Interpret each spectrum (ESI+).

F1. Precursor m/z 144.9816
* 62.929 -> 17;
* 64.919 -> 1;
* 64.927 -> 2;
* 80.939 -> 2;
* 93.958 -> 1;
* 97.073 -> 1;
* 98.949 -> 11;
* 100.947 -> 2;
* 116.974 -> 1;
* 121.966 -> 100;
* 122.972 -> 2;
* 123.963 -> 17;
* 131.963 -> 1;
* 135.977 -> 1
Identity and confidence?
Likely inorganic or metal-containing ion. It comes off at 818 s.

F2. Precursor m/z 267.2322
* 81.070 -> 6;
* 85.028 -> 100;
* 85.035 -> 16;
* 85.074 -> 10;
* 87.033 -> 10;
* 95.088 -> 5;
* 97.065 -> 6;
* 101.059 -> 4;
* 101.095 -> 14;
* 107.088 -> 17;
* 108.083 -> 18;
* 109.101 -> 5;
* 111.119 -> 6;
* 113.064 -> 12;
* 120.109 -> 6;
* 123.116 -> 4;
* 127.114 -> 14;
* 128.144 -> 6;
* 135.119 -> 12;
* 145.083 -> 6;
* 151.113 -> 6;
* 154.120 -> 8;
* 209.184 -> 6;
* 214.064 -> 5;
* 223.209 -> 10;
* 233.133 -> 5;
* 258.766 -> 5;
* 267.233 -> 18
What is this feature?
Main product ions: 109.101 C8H13+, 101.095 C6H13O+, 101.059 C5H9O2+, 97.065 C6H9O+, 85.028 C4H5O2+, 81.070 C6H9+. Tentative composition C17H31O2+. It comes off at 821 s.
Chance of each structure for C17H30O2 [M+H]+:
- Hydroprene, CCOC(=O)C=C(C)C=CCC(C)CCCC(C)C, p=0.50
- none of these, p=0.50

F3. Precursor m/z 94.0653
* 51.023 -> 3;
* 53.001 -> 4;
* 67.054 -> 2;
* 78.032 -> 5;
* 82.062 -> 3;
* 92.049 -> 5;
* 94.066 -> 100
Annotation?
Mass differences fit HCN to 67.054. Composition C6H8N+; not identified further. It comes off at 820 s.

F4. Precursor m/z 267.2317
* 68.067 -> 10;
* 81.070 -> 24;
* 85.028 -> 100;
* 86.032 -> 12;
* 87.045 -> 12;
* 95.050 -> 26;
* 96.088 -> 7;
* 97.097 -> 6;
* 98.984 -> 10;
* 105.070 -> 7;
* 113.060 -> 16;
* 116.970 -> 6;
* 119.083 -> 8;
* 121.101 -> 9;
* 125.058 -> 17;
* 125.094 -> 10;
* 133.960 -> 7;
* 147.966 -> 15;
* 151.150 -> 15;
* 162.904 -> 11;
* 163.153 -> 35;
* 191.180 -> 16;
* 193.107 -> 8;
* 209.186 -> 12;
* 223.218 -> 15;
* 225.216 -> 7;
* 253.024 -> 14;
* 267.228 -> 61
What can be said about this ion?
Fragments with one fitting formula: 121.101 C9H13+, 113.060 C6H9O2+, 95.050 C6H7O+, 87.045 C4H7O2+, 85.028 C4H5O2+, 81.070 C6H9+. Formula: undetermined. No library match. It comes off at 822 s.

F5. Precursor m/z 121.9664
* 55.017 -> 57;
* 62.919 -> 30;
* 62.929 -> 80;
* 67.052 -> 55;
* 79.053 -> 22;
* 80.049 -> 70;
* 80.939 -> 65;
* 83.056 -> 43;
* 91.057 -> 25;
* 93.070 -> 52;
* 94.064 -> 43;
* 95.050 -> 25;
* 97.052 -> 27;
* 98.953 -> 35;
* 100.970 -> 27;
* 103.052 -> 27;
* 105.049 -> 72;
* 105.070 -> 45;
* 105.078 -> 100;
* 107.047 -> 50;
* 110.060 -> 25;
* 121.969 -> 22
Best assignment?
Formula: undetermined. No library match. It comes off at 819 s.

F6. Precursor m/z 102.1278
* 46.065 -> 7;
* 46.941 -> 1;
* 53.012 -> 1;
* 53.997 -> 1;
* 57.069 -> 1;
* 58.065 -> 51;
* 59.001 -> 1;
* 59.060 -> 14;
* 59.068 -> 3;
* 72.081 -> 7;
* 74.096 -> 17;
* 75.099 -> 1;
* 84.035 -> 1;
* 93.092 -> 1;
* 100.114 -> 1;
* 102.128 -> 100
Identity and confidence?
Mass differences fit C2H4 to 74.096, C4H8 to 46.065. Assigned ions: 74.096 C4H12N+, 58.065 C3H8N+, 46.065 C2H8N+. [M+H]+ of C6H15N, probably Triethylamine, CCN(CC)CC. It comes off at 814 s.
Chance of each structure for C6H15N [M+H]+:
- Triethylamine, CCN(CC)CC, p=0.82
- none of these, p=0.18

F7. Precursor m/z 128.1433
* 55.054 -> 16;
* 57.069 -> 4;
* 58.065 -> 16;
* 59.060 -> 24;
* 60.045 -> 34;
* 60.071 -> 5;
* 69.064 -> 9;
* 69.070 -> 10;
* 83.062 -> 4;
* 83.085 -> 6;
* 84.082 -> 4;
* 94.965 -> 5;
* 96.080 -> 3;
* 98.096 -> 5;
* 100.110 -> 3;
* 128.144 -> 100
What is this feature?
Mass differences fit C2H7N to 83.085, C3H9N to 69.070. Fragments: 83.085 C6H11+, 69.070 C5H9+, 58.065 C3H8N+, 55.054 C4H7+. Likely formula C8H17N ([M+H]+, ion C8H18N+). It comes off at 823 s.

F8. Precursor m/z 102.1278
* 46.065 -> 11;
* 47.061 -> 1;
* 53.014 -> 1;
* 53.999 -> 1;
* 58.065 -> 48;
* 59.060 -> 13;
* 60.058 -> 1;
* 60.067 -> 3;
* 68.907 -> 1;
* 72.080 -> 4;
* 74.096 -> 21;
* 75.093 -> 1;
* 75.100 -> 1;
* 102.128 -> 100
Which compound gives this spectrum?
Mass differences fit C2H4 to 74.096, C4H8 to 46.065. Peaks explained: 74.096 C4H12N+, 58.065 C3H8N+, 46.065 C2H8N+. [M+H]+ of C6H15N, probably Triethylamine, CCN(CC)CC. It comes off at 814 s.
Chance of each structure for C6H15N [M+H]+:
- Triethylamine, CCN(CC)CC, p=0.82
- none of these, p=0.18

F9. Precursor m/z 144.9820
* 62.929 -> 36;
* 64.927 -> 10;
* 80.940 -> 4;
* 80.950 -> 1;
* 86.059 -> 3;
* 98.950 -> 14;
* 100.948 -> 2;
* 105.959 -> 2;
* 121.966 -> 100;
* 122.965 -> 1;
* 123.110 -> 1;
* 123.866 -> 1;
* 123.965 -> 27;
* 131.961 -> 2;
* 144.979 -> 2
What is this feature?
Likely inorganic or metal-containing ion. It comes off at 817 s.

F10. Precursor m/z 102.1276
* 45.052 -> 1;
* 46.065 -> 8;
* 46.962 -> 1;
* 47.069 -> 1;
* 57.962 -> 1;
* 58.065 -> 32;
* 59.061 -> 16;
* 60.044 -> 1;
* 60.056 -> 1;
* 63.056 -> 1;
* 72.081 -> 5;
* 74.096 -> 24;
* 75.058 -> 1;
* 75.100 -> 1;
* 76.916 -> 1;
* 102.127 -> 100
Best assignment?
Mass differences fit C2H4 to 74.096, C4H8 to 46.065. Assigned ions: 74.096 C4H12N+, 58.065 C3H8N+, 46.065 C2H8N+. [M+H]+ of C6H15N, probably Triethylamine, CCN(CC)CC. It comes off at 815 s.
Chance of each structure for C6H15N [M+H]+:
- Triethylamine, CCN(CC)CC, p=0.82
- none of these, p=0.18

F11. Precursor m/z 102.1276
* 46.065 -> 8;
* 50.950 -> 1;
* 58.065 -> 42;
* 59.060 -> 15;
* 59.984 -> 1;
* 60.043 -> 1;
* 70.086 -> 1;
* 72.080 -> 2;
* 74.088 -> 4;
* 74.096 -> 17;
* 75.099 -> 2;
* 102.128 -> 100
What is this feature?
Mass differences fit C2H4 to 74.096, C4H8 to 46.065. Fragments: 74.096 C4H12N+, 58.065 C3H8N+. [M+H]+ of C6H15N, probably Triethylamine, CCN(CC)CC. Class: Organonitrogen compounds. It comes off at 817 s.
Chance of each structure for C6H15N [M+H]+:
- Triethylamine, CCN(CC)CC, p=0.82
- none of these, p=0.18

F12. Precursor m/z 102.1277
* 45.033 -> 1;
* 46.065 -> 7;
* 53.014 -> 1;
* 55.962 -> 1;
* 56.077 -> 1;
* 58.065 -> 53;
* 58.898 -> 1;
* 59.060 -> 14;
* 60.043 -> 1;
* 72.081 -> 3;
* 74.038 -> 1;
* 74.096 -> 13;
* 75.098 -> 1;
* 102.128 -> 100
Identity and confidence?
Mass differences fit C2H4 to 74.096, C4H8 to 46.065. Fragments: 74.096 C4H12N+, 72.081 C4H10N+, 58.065 C3H8N+, 46.065 C2H8N+. [M+H]+ of C6H15N, probably Triethylamine, CCN(CC)CC. Class: Organonitrogen compounds. It comes off at 822 s.
Chance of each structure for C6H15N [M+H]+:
- Triethylamine, CCN(CC)CC, p=0.82
- none of these, p=0.18

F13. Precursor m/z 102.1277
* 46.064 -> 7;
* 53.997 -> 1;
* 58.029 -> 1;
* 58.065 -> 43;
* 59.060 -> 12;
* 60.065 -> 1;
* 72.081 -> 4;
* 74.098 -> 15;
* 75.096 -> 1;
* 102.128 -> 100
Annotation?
Mass differences fit C4H8 to 46.064. Fragment formulas: 72.081 C4H10N+, 58.065 C3H8N+, 46.064 C2H8N+. [M+H]+ of C6H15N, probably Triethylamine, CCN(CC)CC. It comes off at 818 s.
Chance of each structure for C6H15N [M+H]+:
- Triethylamine, CCN(CC)CC, p=0.82
- none of these, p=0.18

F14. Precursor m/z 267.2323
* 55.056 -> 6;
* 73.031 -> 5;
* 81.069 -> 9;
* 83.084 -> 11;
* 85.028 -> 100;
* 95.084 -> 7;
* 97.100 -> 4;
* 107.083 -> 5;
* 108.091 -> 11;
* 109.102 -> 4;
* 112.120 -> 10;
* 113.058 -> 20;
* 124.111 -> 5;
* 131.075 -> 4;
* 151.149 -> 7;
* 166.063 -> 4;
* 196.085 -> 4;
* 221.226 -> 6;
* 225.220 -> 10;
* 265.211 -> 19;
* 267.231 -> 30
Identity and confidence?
Likely formula C17H30O2 ([M+H]+, ion C17H31O2+). This scan alone may not settle the call. It comes off at 823 s.
Chance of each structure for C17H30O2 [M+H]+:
- Hydroprene, CCOC(=O)C=C(C)C=CCC(C)CCCC(C)C, p=0.36
- [(2E)-3,7-dimethylocta-2,6-dienyl] heptanoate, CCCCCCC(=O)OCC=C(C)CCC=C(C)C, p=0.03
- none of these, p=0.61

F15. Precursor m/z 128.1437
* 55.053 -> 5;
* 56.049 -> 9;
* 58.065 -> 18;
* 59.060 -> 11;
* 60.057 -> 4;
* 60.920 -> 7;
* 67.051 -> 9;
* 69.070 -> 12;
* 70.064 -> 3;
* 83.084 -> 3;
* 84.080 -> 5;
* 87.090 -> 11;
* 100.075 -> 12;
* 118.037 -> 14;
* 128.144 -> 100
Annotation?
Mass differences fit C3H9N to 69.070. Fragment formulas: 70.064 C4H8N+, 69.070 C5H9+, 58.065 C3H8N+, 56.049 C3H6N+. Tentative composition C8H18N+. It comes off at 822 s.

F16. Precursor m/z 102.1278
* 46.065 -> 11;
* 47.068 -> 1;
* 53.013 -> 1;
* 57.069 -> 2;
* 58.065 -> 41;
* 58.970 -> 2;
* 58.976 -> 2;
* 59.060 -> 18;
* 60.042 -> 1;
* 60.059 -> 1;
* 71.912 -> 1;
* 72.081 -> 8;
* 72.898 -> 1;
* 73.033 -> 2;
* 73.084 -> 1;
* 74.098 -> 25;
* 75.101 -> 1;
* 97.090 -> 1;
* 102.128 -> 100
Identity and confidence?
Mass differences fit C2H4 to 74.098, C4H8 to 46.065. Tentatively Triethylamine, CCN(CC)CC (C6H15N, [M+H]+). This scan alone may not settle the call. It comes off at 815 s.
Chance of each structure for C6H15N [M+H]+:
- Triethylamine, CCN(CC)CC, p=0.56
- hexylamine, CCCCCCN, p=0.03
- none of these, p=0.41

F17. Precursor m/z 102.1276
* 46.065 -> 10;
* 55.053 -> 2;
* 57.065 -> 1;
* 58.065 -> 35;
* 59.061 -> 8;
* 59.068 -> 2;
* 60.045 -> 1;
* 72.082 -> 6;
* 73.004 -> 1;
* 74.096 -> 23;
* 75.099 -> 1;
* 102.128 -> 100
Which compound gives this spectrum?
Mass differences fit C2H4 to 74.096, C4H8 to 46.065. Fragments: 74.096 C4H12N+, 58.065 C3H8N+. [M+H]+ of C6H15N, probably Triethylamine, CCN(CC)CC. Class: Organonitrogen compounds. It comes off at 820 s.
Chance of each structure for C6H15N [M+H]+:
- Triethylamine, CCN(CC)CC, p=0.82
- none of these, p=0.18

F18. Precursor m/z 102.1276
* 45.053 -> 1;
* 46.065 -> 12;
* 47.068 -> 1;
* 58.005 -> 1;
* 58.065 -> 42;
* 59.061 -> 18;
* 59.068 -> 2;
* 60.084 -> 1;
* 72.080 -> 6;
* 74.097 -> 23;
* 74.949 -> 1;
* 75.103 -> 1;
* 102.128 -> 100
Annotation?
Mass differences fit C2H4 to 74.097, C4H8 to 46.065. Assigned ions: 74.097 C4H12N+, 58.065 C3H8N+, 46.065 C2H8N+. [M+H]+ of C6H15N, probably Triethylamine, CCN(CC)CC. It comes off at 816 s.
Chance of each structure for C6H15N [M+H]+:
- Triethylamine, CCN(CC)CC, p=0.82
- none of these, p=0.18

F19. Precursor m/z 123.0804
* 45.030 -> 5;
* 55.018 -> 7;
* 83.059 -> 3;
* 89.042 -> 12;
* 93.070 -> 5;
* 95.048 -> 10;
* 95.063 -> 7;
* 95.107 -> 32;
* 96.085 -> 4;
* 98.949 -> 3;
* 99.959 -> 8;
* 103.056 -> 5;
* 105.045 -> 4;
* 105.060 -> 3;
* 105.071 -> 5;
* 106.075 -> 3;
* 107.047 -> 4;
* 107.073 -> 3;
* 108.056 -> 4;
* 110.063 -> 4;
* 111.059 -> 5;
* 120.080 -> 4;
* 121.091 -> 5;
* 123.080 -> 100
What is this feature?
Mass differences fit H2O to 105.071, CH2O to 93.070, C5H8 to 55.018. Fragments with one fitting formula: 93.070 C7H9+, 55.018 C3H3O+. Formula: undetermined. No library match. It comes off at 820 s.

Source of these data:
Organism: Dictyotales
Mass spectrometer: UHPLC-ESI-MS qTof
Preparation in this study: Algal samples extracted, analysed by UHPLC-ESI-qTOF MS/MS.
Project: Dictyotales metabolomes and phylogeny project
